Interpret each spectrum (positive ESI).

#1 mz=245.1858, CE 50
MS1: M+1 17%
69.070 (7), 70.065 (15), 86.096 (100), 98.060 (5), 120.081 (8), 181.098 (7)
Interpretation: Tentatively H-Leu-Ile-OH, CCC(C)C(NC(=O)C(N)CC(C)C)C(=O)O or a related isomer (C12H24N2O3, [M+H]+). Likely class: Carboxylic acids and derivatives. It comes off at 1158 s.
Peak formulas, by exact mass: 120.081 C8H10N+; 98.060 C5H8NO+; 86.096 C5H12N+; 70.065 C4H8N+; 69.070 C5H9+

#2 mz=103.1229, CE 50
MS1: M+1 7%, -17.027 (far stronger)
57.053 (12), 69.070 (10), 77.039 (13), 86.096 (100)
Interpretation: Likely Cadaverine, NCCCCCN (C5H14N2, [M+H]+). Likely class: Organonitrogen compounds. It comes off at 1158 s.
Peak formulas, by exact mass: 86.096 C5H12N+ loss of NH3
Possible structures for C5H14N2 [M+H]+ (probability): Cadaverine, NCCCCCN, p=0.86; none of these, p=0.14

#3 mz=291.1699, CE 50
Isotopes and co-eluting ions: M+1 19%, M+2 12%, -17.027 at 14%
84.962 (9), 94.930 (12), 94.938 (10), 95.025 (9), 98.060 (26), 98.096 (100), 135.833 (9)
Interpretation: Likely formula C16H22N2O3 ([M+H]+, ion C16H23N2O3+). This scan alone may not settle the call. It comes off at 1158 s.
Peak formulas, by exact mass: 98.096 C6H12N+; 98.060 C5H8NO+
Possible structures for C16H22N2O3 [M+H]+ (probability): ethyl piperidinoacetylaminobenzoate, CCOC(=O)c1ccc(NC(=O)CN2CCCCC2)cc1, p=0.38; none of these, p=0.62

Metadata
Sample origin: Escherichia coli
Mass spectrometer: Thermo Orbitrap Exploris 240
Material: culture supernatant
Strain: clinical isolate
Time: 2 h
Dose: 4x MIC
Title: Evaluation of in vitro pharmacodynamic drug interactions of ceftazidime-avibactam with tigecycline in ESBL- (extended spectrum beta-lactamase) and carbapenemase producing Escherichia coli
